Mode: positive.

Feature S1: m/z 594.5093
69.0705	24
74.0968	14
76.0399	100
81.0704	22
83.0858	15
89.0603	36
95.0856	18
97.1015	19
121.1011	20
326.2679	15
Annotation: C36H68NO5+; most likely C36H67NO5 as [M+H]+. No structure assigned. Estimated probability 0.98. RT 681 s.
Fragment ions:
121.1011 C9H13+
97.1015 C7H13+
95.0856 C7H11+
83.0858 C6H11+
81.0704 C6H9+
76.0399 C2H6NO2+
74.0968 C4H12N+
69.0705 C5H9+
Ranked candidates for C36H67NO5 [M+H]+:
CCCCCCCC=CCCCCCCCC(=O)OC(CCCCCCCC)CCCCCCCC(=O)NCC(=O)O: 0.30
none of these: 0.70

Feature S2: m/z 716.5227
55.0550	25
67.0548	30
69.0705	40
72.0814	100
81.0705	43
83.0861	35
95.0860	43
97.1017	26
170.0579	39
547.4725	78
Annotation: Tentatively CCCCCCC=CCCCCCCCC(=O)OCC(COP(=O)(O)OCCN(C)C)OC(=O)CCCCCCCC=CCCCCCC or a related isomer (C39H74NO8P, [M+H]+). Estimated probability 0.53. RT 683 s.
Fragment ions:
547.4725 C35H63O4+
170.0579 C4H13NO4P+
97.1017 C7H13+
95.0860 C7H11+
83.0861 C6H11+
81.0705 C6H9+
72.0814 C4H10N+
69.0705 C5H9+
67.0548 C5H7+
55.0550 C4H7+
Ranked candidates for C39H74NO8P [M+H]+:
CCCCCCC=CCCCCCCCC(=O)OCC(COP(=O)(O)OCCN(C)C)OC(=O)CCCCCCCC=CCCCCCC: 0.53
CCCCCC=CCC=CCCCCCCCC(=O)OC(COC(=O)CCCCCCCCCCCCC)COP(=O)(O)OCCN(C)C: 0.07
CCCCCC=CCC=CCCCCCCCC(=O)OCC(COP(=O)(O)OCCN(C)C)OC(=O)CCCCCCCCCCCCC: 0.06
none of these: 0.34

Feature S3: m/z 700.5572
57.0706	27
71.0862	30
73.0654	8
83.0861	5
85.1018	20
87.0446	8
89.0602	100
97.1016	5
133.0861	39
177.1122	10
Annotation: Tentatively CCCCCCCCCCCCCCCCOCCOCCOCCOCCOCCOCCOCCOCCOCCOCCO or a related isomer (C36H74O11, [M+NH4]+). Estimated probability 0.52. RT 678 s.
Fragment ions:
177.1122 C8H17O4+
133.0861 C6H13O3+
97.1016 C7H13+
89.0602 C4H9O2+
87.0446 C4H7O2+
85.1018 C6H13+
83.0861 C6H11+
73.0654 C4H9O+
71.0862 C5H11+
57.0706 C4H9+
Ranked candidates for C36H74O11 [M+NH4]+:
CCCCCCCCCCCCCCCCOCCOCCOCCOCCOCCOCCOCCOCCOCCOCCO: 0.40
none of these: 0.60

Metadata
Species: Palmaria palmata
Instrument: Q Exactive HF
Preparation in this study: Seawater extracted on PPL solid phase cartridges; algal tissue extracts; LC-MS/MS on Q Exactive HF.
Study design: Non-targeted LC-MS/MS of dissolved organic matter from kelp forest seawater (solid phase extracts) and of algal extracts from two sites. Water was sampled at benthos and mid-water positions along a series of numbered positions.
Setting: kelp forest site 2
Material: algal tissue extract
Data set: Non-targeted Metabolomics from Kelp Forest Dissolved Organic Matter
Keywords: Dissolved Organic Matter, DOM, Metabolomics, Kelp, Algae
